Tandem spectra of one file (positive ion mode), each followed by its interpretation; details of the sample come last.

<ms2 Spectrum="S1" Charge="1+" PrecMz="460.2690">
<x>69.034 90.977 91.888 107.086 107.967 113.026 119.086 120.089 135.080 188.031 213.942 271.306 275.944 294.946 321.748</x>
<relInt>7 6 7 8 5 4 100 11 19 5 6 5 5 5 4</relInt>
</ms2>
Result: Ion formula probably C26H38NO6+. A better scan would help confirm this. tR 7.0 min.
Assigned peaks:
69.034: C4H5O+
107.086: C8H11+
119.086: C9H11+
135.080: C9H11O+

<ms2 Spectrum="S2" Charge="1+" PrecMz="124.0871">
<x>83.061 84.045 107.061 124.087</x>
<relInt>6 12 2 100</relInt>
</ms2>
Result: Ion formula C6H10N3+; adduct and structure open. tR 7.0 min.

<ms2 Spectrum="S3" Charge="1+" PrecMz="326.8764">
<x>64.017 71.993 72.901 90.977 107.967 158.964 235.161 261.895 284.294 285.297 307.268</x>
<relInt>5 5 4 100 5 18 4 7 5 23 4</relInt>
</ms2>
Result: Probably not a sample metabolite as such: salt cluster ion, C2H6O6Cl2Na4K+. tR 7.1 min.

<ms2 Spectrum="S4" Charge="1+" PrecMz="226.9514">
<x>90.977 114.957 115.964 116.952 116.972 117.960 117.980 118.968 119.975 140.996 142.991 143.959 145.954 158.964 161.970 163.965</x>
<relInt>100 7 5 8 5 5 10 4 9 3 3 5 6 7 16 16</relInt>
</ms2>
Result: Reads as inorganic or metal-containing ion. tR 7.1 min.

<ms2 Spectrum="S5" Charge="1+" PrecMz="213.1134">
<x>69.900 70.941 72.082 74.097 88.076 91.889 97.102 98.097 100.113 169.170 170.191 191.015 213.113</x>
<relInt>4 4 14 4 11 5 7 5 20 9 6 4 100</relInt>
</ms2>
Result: Ion formula probably C12H13N4+. Another ion of the same compound would help confirm this. tR 7.1 min.

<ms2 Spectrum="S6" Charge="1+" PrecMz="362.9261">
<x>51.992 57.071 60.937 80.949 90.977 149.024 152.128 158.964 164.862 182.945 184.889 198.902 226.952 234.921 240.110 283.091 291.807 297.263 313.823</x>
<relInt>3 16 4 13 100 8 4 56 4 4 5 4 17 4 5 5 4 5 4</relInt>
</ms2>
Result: Probably not a sample metabolite as such: salt cluster ion, C5H5O10Na6+. tR 7.1 min.

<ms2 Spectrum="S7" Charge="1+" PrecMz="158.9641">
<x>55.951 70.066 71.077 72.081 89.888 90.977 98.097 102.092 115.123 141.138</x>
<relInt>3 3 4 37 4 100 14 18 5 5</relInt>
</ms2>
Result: Reads as inorganic or metal-containing ion. A better scan would help confirm this. tR 7.1 min.

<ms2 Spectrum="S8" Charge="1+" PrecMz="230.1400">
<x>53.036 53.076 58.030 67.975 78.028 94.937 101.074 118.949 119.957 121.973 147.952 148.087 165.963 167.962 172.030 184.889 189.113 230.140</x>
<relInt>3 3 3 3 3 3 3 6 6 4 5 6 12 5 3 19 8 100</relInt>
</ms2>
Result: Ion formula C12H16N5+; adduct and structure open. A better scan would help confirm this. tR 7.2 min.

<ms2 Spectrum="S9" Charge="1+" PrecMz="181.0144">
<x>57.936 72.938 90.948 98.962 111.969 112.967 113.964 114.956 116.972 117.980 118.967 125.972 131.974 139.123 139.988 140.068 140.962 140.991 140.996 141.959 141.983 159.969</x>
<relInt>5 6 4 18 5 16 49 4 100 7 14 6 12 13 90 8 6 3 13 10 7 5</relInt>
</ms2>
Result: Reads as inorganic or metal-containing ion. tR 7.2 min.

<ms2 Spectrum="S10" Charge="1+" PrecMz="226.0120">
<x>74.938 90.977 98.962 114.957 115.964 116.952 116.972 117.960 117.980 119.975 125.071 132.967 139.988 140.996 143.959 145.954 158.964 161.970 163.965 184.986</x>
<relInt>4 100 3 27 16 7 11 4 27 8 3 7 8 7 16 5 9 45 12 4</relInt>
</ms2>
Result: Reads as inorganic or metal-containing ion. tR 7.2 min.

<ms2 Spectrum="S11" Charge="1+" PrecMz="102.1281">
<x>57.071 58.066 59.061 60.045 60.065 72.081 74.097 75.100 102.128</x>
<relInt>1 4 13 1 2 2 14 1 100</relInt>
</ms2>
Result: [M+H]+ of C6H15N, probably Triethylamine, CCN(CC)CC. tR 7.3 min.
Chance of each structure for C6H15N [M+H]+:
Triethylamine, CCN(CC)CC, p=80%
not listed, p=20%
Assigned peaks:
57.071: C4H9+
58.066: C3H8N+
72.081: C4H10N+
74.097: C4H12N+
102.128: C6H16N+ (precursor)

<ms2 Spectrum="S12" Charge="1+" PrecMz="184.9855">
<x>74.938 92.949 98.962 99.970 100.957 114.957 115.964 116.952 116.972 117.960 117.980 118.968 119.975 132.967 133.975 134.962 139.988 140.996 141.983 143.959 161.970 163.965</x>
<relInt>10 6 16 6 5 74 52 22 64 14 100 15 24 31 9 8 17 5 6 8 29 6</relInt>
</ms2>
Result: Reads as inorganic or metal-containing ion. tR 7.3 min.

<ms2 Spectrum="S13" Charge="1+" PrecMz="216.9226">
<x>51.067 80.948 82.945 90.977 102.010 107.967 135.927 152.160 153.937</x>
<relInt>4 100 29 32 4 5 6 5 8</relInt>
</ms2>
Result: Probably not a sample metabolite as such: salt cluster ion, C2O2ClF3Na3+. tR 7.3 min.

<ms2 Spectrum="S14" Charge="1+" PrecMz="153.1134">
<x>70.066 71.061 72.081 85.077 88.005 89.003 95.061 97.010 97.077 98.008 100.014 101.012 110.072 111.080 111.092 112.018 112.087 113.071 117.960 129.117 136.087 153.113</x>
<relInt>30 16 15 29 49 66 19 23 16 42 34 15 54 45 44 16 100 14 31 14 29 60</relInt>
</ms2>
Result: Ion formula probably C7H13N4+. tR 7.3 min.
Assigned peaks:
70.066: C4H8N+
71.061: C3H7N2+
72.081: C4H10N+
85.077: C4H9N2+
95.061: C5H7N2+
97.077: C5H9N2+
110.072: C5H8N3+
111.092: C6H11N2+
112.087: C5H10N3+
136.087: C7H10N3+
153.113: C7H13N4+ (precursor)

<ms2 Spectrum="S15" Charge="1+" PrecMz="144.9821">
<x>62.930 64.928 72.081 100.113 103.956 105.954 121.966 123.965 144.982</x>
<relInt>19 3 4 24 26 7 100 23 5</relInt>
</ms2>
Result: Reads as inorganic or metal-containing ion. tR 7.3 min.

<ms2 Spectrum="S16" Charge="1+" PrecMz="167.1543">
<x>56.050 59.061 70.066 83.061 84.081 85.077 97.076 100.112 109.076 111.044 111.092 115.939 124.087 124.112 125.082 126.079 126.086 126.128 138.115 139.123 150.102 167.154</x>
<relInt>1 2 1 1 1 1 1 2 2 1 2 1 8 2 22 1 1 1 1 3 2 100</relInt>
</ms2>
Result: Ion formula probably C10H19N2+. A better scan would help confirm this. tR 7.4 min.

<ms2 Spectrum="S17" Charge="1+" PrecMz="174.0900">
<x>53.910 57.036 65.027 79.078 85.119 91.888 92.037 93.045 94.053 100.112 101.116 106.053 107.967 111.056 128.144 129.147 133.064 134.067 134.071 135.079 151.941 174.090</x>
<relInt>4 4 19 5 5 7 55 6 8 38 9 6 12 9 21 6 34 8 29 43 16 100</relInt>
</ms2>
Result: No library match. No confident formula. tR 7.4 min.

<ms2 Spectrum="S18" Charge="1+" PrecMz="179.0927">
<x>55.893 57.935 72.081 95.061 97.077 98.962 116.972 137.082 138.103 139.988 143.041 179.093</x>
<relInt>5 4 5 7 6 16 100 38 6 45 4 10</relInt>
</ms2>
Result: Ion formula C8H11N4O+; adduct and structure open. A better scan would help confirm this. Much of the strong signal is not assigned to this ion. tR 7.4 min.

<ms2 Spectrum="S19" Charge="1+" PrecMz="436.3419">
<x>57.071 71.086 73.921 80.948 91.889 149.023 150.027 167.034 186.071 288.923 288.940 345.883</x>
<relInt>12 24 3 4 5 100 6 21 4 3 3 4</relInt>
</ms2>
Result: Likely formula C26H42O4 ([M+NH4]+, ion C26H46NO4+). tR 7.5 min.
Chance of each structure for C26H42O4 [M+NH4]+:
Dinonyl phthalate, CCCCCCCCCOC(=O)c1ccccc1C(=O)OCCCCCCCCC, p=11%
Octyl decyl phthalate, CCCCCCCCCCOC(=O)c1ccccc1C(=O)OCCCCCCCC, p=5%
1-O-heptyl 2-O-undecyl benzene-1,2-dicarboxylate, CCCCCCCCCCCOC(=O)c1ccccc1C(=O)OCCCCCCC, p=4%
bis(2-ethylheptyl) benzene-1,2-dicarboxylate, CCCCCC(CC)COC(=O)c1ccccc1C(=O)OCC(CC)CCCCC, p=3%
not listed, p=77%
Assigned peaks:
57.071: C4H9+
71.086: C5H11+
149.023: C8H5O3+
167.034: C8H7O4+

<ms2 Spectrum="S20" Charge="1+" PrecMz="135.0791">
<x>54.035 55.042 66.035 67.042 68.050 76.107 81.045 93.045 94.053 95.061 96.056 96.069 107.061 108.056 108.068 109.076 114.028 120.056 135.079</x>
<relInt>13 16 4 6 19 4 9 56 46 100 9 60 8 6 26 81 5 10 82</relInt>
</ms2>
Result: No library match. No confident formula. Neutral losses: HCN to 108.068. tR 7.5 min.

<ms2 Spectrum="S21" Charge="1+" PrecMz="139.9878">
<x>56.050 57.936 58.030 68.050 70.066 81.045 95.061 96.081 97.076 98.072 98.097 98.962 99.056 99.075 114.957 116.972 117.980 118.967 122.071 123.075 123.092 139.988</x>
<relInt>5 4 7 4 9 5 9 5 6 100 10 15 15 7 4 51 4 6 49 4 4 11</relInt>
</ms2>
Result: Reads as inorganic or metal-containing ion. A better scan would help confirm this. tR 7.5 min.

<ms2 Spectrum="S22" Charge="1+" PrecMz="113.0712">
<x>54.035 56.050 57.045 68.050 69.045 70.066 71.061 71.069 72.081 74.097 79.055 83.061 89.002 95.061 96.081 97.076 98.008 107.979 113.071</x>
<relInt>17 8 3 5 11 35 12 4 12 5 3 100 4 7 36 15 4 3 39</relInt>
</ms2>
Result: Likely formula C5H8N2O ([M+H]+, ion C5H9N2O+). tR 7.5 min.
Assigned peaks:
54.035: C3H4N+
56.050: C3H6N+
68.050: C4H6N+
69.045: C3H5N2+
70.066: C4H8N+
71.061: C3H7N2+
83.061: C4H7N2+
95.061: C5H7N2+
113.071: C5H9N2O+ (precursor)

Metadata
Instrument: Q Exactive
Study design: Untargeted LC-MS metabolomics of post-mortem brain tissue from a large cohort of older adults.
Run type: blank
Study: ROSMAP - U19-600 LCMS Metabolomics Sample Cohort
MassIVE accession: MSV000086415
